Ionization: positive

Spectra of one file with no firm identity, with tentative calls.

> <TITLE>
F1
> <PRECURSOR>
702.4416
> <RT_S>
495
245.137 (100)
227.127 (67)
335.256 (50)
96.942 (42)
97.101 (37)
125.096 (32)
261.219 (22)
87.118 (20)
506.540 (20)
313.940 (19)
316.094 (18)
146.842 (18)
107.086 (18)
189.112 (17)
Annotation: Low-mass fragments fit 125.096 C8H13O+, 107.086 C8H11+, 97.101 C7H13+.

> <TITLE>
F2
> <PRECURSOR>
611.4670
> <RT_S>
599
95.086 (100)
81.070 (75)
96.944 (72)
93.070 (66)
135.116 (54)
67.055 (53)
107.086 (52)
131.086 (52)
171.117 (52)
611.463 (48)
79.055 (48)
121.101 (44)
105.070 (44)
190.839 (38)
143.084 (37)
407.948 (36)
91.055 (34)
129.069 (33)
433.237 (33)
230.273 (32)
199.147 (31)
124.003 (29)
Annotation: Ion formula probably C39H63O5+.
Peak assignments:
  67.055: C5H7+
  79.055: C6H7+
  81.070: C6H9+
  91.055: C7H7+
  93.070: C7H9+
  95.086: C7H11+
  105.070: C8H9+
  107.086: C8H11+
  121.101: C9H13+
  131.086: C10H11+
  135.116: C10H15+
  171.117: C13H15+
  611.463: precursor

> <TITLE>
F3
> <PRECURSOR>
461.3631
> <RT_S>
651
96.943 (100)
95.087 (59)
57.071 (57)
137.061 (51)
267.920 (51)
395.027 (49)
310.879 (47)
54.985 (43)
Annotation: Ion formula probably C29H49O4+. A better scan would help confirm this. Much of the strong signal is not assigned to this ion.
